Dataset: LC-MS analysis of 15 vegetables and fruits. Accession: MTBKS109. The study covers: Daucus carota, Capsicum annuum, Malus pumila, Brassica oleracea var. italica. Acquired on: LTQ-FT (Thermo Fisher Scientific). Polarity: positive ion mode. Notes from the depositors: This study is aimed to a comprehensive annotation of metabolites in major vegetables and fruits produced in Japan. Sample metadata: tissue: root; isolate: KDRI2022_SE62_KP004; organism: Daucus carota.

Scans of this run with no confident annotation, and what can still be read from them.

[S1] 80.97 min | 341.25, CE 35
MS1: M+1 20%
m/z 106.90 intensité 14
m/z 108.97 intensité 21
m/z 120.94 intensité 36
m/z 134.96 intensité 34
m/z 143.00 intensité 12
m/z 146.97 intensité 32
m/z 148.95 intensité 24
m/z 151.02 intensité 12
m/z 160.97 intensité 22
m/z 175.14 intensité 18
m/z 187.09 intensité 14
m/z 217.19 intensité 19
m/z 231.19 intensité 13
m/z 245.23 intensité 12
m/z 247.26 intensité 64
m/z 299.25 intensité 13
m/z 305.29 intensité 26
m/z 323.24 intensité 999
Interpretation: Best ion formula, uncertain: C23H33O2+. The call may need more than this one scan.

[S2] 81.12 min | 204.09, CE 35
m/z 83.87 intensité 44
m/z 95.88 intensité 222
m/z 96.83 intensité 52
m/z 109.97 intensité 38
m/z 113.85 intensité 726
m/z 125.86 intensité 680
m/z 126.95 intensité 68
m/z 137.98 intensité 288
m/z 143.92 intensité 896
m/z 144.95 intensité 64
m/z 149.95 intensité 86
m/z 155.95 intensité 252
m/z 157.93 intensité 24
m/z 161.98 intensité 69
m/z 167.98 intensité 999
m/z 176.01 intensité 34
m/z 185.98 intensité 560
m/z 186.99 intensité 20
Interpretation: Best ion formula, uncertain: C8H14NO5+. The call may need more than this one scan.

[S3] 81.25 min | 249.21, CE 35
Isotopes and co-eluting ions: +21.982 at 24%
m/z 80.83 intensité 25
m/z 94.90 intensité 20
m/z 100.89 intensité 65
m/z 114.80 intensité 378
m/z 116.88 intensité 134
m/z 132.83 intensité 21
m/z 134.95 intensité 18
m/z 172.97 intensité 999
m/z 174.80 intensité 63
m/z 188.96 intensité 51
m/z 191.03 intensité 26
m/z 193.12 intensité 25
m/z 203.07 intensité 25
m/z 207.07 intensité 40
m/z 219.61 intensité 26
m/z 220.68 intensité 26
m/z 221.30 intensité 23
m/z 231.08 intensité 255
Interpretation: Best ion formula, uncertain: C13H29O4+. The call may need more than this one scan.

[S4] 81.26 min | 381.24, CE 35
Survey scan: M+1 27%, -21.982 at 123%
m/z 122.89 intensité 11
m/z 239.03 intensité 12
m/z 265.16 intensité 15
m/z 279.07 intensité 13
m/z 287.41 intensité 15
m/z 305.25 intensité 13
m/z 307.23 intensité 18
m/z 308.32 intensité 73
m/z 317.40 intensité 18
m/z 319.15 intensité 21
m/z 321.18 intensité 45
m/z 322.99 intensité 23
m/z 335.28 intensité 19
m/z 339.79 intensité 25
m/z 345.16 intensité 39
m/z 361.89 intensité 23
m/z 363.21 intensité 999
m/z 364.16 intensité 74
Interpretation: Best ion formula, uncertain: C25H33O3+. The call may need more than this one scan.

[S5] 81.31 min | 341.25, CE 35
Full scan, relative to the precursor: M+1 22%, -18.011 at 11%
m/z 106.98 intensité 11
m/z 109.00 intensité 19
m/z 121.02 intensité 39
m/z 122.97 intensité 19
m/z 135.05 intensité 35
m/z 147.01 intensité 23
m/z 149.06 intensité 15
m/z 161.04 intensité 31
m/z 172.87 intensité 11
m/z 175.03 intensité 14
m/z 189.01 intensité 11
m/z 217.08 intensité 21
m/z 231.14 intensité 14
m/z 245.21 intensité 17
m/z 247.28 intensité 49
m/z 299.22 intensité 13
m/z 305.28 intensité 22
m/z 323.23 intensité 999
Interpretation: Best ion formula, uncertain: C23H33O2+. The call may need more than this one scan.

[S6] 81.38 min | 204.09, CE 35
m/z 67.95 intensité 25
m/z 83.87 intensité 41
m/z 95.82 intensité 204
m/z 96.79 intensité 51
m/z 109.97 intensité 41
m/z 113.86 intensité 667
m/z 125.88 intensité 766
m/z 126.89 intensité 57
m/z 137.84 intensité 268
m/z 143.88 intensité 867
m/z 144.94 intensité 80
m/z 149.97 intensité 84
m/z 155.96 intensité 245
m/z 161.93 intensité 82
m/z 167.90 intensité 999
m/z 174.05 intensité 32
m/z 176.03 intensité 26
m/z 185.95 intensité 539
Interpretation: Best ion formula, uncertain: C8H14NO5+. The call may need more than this one scan.

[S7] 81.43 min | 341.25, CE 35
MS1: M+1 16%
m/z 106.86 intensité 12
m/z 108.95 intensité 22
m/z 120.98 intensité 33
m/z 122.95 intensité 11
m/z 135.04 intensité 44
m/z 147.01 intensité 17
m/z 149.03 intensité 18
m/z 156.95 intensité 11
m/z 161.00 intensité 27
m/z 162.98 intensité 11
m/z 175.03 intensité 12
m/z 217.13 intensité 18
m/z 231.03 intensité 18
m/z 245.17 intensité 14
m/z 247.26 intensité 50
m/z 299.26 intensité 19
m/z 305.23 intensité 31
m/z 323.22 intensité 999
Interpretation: Best ion formula, uncertain: C23H33O2+. The call may need more than this one scan.

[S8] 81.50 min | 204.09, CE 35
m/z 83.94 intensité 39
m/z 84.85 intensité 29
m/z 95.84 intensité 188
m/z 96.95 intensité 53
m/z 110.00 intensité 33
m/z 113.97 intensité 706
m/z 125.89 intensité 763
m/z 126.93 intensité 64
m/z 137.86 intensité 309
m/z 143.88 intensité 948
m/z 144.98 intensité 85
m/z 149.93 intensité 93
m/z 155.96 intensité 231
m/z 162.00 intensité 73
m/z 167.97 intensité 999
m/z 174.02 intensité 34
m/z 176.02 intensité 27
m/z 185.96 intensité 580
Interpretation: Best ion formula, uncertain: C8H14NO5+. The call may need more than this one scan.

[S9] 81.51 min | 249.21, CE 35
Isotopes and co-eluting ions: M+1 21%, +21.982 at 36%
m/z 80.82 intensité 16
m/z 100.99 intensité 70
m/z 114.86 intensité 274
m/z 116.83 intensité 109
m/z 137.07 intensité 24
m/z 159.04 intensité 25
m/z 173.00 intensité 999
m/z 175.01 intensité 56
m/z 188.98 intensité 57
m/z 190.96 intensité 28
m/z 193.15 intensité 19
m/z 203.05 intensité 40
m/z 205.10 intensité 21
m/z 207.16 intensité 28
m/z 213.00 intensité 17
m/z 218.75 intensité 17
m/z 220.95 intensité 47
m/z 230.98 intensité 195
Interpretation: Best ion formula, uncertain: C13H29O4+. The call may need more than this one scan.

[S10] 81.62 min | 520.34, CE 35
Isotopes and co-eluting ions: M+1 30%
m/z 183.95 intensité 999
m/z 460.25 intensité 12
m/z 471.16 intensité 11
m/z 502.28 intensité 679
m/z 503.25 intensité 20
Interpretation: Best ion formula, uncertain: C26H51NO7P+. The call may need more than this one scan.

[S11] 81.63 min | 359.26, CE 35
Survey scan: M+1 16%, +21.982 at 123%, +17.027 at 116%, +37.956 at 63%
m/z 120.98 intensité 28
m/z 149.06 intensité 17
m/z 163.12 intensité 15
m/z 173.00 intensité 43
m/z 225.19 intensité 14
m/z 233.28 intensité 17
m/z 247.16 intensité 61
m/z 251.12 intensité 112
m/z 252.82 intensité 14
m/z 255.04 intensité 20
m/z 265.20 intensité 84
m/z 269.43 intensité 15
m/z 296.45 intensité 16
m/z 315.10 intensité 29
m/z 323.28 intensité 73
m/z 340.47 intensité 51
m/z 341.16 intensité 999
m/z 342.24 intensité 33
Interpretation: Best ion formula, uncertain: C23H35O3+. The call may need more than this one scan.

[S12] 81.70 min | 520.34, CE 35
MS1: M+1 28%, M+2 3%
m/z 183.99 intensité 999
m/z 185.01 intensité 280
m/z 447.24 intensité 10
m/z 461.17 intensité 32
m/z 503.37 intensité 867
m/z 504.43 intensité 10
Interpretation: Best ion formula, uncertain: C26H51NO7P+. The call may need more than this one scan.

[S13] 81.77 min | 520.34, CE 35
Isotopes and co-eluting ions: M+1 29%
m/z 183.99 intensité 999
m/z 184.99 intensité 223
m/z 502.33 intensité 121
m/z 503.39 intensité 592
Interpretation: Best ion formula, uncertain: C26H51NO7P+. The call may need more than this one scan.

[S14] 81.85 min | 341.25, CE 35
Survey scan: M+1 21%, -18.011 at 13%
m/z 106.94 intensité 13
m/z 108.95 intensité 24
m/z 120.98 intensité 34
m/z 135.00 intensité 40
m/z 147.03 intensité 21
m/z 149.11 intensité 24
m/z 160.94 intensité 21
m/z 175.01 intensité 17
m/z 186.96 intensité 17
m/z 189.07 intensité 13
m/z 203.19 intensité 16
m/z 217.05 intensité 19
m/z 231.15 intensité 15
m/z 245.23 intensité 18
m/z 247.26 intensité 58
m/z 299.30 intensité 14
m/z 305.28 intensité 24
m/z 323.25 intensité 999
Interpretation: Best ion formula, uncertain: C23H33O2+. The call may need more than this one scan.

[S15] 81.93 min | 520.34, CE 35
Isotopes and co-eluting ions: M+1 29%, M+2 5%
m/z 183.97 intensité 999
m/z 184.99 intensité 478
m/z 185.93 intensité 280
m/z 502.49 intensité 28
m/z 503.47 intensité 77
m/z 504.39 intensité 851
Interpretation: Best ion formula, uncertain: C26H51NO7P+. The call may need more than this one scan.

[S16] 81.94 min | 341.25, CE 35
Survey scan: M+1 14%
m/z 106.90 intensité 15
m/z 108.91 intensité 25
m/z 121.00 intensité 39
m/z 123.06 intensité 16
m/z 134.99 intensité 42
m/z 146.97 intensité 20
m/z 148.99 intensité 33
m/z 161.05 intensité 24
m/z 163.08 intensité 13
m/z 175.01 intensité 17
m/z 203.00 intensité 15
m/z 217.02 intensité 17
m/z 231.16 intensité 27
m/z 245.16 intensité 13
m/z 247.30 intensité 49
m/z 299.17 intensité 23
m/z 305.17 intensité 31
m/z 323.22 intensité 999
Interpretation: Best ion formula, uncertain: C23H33O2+. The call may need more than this one scan.

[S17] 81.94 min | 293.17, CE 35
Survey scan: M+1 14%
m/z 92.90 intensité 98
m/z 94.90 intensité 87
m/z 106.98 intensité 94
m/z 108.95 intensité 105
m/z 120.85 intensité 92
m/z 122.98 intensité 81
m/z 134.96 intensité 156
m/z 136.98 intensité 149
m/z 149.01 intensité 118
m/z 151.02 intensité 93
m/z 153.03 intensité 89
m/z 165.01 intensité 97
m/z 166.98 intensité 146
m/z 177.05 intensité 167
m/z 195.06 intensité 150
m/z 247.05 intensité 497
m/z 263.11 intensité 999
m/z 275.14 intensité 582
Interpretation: Best ion formula, uncertain: C17H25O4+. The call may need more than this one scan.

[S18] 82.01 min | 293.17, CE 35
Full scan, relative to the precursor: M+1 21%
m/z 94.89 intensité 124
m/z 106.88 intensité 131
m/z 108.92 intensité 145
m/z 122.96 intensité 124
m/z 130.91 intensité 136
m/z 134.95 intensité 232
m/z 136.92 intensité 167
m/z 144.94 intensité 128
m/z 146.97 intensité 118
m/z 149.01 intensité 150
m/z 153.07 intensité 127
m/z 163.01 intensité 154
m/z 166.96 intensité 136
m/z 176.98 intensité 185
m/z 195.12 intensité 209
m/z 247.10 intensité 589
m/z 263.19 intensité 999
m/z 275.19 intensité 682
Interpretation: Best ion formula, uncertain: C17H25O4+. The call may need more than this one scan.

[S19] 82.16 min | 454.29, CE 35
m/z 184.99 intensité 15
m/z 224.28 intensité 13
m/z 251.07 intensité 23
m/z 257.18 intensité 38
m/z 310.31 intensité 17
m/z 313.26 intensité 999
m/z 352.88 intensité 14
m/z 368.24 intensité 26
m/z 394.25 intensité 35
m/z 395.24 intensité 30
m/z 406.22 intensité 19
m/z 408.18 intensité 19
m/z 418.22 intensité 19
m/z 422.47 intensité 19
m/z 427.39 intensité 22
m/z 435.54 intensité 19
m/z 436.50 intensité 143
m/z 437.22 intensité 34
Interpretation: Best ion formula, uncertain: C21H45NO7P+. The call may need more than this one scan.

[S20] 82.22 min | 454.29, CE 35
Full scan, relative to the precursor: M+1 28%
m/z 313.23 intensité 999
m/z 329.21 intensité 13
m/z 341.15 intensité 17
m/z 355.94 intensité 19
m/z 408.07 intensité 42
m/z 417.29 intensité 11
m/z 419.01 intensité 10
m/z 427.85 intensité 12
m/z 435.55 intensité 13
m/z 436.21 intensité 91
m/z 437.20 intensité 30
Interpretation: Best ion formula, uncertain: C21H45NO7P+. The call may need more than this one scan.

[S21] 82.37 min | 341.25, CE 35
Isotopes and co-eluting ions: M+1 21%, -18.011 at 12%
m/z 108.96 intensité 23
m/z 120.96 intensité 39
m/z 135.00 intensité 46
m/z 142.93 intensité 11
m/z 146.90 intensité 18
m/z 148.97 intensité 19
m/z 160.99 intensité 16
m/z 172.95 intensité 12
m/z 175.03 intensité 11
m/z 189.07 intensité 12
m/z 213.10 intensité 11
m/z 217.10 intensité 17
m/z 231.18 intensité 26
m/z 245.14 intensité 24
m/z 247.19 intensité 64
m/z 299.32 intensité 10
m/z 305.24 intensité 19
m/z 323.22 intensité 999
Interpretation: Best ion formula, uncertain: C23H33O2+. The call may need more than this one scan.

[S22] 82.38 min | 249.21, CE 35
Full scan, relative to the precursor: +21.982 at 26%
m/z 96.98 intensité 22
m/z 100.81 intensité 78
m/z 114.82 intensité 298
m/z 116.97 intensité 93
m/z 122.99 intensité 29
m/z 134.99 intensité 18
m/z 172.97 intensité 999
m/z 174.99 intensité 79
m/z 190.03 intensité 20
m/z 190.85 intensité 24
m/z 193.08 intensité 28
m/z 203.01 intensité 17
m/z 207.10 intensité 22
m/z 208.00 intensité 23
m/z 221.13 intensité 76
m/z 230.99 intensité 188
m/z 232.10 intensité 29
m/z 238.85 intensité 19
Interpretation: Best ion formula, uncertain: C13H29O4+. The call may need more than this one scan.

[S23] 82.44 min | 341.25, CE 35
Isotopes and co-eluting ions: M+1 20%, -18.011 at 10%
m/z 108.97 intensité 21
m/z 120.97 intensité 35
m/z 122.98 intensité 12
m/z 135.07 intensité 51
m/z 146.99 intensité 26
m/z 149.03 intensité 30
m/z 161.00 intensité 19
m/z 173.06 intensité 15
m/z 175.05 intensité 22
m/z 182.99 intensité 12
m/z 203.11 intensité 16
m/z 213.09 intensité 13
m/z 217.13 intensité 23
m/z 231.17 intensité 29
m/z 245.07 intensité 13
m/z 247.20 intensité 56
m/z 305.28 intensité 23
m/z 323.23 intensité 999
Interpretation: Best ion formula, uncertain: C23H33O2+. The call may need more than this one scan.

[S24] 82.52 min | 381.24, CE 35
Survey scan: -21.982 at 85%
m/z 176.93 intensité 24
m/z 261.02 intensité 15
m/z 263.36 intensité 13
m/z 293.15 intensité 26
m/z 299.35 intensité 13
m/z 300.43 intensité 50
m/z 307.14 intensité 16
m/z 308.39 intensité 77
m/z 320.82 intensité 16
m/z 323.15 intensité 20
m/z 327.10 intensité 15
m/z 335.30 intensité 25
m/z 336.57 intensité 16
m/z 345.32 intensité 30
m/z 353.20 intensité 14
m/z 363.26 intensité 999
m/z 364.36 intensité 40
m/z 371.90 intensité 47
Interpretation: Best ion formula, uncertain: C25H33O3+. The call may need more than this one scan.

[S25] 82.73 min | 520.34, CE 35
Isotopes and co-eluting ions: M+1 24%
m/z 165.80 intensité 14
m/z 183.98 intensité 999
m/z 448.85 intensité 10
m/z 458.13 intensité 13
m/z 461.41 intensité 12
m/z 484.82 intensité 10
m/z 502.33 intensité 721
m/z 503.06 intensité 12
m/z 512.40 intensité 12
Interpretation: Best ion formula, uncertain: C26H51NO7P+. The call may need more than this one scan.
